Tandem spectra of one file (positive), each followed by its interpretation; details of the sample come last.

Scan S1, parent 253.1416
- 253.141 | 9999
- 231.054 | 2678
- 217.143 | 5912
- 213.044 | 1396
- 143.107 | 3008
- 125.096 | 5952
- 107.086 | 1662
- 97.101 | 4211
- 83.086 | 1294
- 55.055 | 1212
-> Tentative formulas, best first: C14H21O4+ (score 0.61, explains 67%). The first would be C14H20O4 as [M+H]+. Assuming C14H21O4+: peaks explained: 143.107 C8H15O2+, 125.096 C8H13O+, 107.086 C8H11+, 97.101 C7H13+, 83.086 C6H11+, 55.055 C4H7+. RT = 2.0 min

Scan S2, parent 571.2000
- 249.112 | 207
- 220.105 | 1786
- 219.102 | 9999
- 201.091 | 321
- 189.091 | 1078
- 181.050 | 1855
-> Ion formula probably C26H35O14+. RT = 2.0 min.
Annotated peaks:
  219.102 = C13H15O3+
  189.091 = C12H13O2+
  181.050 = C9H9O4+

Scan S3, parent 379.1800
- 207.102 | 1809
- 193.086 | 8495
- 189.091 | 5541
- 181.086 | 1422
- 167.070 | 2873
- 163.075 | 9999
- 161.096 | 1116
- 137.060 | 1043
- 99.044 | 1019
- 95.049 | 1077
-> Tentative formulas, best first: C14H27N4O8+ (score 0.08, explains 100%). RT = 2.0 min

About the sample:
Sample origin: Homo sapiens
MS platform: Q Exactive
Material: arm skin swab
Method: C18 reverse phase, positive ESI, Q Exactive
Extract: ethanol-water (9:1)
Time: day 4
